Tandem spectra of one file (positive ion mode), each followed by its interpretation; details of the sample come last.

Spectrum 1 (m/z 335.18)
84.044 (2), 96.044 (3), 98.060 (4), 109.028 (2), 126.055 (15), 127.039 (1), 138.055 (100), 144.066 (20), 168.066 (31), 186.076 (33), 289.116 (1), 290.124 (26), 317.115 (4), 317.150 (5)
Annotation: Low-mass fragments fit 144.066 C6H10NO3+, 138.055 C7H8NO2+, 126.055 C6H8NO2+. No confident formula. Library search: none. Retention time: 2.6 min.

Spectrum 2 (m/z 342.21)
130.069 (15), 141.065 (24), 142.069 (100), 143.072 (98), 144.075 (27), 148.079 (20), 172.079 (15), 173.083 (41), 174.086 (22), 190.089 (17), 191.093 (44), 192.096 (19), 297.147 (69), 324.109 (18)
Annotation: No confident formula. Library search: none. Retention time: 2.6 min.

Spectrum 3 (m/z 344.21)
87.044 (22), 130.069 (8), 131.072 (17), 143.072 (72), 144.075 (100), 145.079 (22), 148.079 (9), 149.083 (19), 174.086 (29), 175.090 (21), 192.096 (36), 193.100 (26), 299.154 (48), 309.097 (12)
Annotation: Low-mass fragments fit 149.083 C7H9N4+, 87.044 C4H7O2+. No confident formula. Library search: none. Retention time: 2.6 min.

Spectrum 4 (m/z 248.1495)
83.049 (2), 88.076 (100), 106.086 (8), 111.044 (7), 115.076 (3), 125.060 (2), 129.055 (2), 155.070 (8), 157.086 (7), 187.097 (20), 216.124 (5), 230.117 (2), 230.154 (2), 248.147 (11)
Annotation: Low-mass fragments fit 157.086 C8H13O3+, 106.086 C4H12NO2+, 88.076 C4H10NO+. No confident formula. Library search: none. Retention time: 2.6 min.

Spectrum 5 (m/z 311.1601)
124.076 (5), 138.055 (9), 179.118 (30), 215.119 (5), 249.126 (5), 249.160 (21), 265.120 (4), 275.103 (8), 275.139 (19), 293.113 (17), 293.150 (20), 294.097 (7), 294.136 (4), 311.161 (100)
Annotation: Low-mass fragments fit 138.055 C7H8NO2+, 124.076 C7H10NO+. No confident formula. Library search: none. Retention time: 2.6 min.

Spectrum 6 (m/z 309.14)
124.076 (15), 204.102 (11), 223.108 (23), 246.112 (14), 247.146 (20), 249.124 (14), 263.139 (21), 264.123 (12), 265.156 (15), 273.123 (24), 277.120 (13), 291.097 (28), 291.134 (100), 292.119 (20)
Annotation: Likely metal adduct ion. Confidence 0.69. Retention time: 2.6 min.

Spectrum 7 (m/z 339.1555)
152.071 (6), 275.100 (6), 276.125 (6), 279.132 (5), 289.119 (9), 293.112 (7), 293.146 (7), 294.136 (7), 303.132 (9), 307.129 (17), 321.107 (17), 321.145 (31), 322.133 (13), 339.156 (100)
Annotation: Low-mass fragments fit 152.071 C8H10NO2+. No confident formula. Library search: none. Retention time: 2.7 min.

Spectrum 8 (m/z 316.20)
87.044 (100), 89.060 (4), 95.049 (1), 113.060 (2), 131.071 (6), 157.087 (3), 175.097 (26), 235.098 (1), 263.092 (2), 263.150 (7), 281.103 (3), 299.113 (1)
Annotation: Low-mass fragments fit 87.044 C4H7O2+. No confident formula. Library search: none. Retention time: 2.7 min.

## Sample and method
Source given for the study: environmental samples
Mass spectrometer: Q Exactive
This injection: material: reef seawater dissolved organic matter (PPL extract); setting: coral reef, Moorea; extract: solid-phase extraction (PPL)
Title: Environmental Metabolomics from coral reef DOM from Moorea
